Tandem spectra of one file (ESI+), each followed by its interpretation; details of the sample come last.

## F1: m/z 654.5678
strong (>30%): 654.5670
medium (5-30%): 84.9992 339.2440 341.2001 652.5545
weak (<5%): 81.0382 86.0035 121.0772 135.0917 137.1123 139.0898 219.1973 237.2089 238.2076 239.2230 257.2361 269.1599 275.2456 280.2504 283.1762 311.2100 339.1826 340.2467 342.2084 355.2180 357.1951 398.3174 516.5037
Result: Fragments with one fitting formula: 135.0917 C8H11N2+. No formula scored well. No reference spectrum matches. Retention 7.7 min.

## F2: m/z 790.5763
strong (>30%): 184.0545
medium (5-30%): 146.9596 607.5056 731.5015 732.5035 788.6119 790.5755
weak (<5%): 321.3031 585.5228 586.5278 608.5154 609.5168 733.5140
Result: Best ion formula, uncertain: C46H81NO7P+. This spectrum alone may not be enough to confirm it. Much of the strong signal is not assigned to this ion. Retention 8.0 min.

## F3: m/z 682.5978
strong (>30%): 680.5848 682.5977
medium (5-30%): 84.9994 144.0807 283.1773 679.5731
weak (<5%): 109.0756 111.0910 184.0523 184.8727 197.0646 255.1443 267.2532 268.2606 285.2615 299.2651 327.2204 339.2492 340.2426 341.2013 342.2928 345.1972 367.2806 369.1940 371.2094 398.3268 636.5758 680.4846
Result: Fragments with one fitting formula: 144.0807 C10H10N+, 109.0756 C6H9N2+. No formula scored well. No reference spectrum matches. Retention 8.5 min.

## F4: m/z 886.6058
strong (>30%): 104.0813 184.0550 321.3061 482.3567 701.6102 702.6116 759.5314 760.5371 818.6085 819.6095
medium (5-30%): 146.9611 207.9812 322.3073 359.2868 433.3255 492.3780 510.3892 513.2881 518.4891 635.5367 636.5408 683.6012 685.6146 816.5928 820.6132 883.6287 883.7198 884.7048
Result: Fragments with one fitting formula: 104.0813 C3H10N3O+. No formula scored well. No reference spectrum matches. Retention 9.1 min.

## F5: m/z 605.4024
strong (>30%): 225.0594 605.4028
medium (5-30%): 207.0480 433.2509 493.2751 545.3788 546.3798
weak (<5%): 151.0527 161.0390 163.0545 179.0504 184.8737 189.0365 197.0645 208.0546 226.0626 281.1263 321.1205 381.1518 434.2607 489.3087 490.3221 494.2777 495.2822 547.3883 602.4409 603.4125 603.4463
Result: Losses from the precursor: C2H4O2 to 545.3788. Fragments with one fitting formula: 163.0545 C13H7+. No formula scored well. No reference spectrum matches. Retention 9.3 min.

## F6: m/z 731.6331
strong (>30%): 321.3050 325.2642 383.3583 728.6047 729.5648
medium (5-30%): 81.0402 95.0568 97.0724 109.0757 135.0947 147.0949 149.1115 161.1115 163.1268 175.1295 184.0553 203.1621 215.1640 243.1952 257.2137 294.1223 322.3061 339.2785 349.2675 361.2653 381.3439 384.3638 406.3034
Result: Fragments with one fitting formula: 109.0757 C6H9N2+. No formula scored well. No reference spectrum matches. Retention 10.1 min.

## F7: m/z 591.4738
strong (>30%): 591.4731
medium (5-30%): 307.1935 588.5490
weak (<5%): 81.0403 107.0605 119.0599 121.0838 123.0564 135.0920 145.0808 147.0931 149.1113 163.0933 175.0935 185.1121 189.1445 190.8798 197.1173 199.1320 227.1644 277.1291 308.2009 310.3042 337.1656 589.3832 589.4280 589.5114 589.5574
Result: Fragments with one fitting formula: 135.0920 C8H11N2+, 119.0599 C7H7N2+, 107.0605 C6H7N2+. No formula scored well. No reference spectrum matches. Retention 10.1 min.

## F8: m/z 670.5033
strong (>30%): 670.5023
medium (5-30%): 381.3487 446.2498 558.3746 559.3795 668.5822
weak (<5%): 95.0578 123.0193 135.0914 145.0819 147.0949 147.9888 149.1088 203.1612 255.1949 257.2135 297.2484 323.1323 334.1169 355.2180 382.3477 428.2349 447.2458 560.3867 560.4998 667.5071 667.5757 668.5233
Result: Fragments with one fitting formula: 135.0914 C8H11N2+, 123.0193 C5H3N2O2+. No formula scored well. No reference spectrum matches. Retention 10.4 min.

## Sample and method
MS platform: maXis
Sample: run type: blank; method: C18 reverse phase, ESI positive, maXis
Data set: Sarcophyton coral samples from Palau
Keywords: coral
Accession: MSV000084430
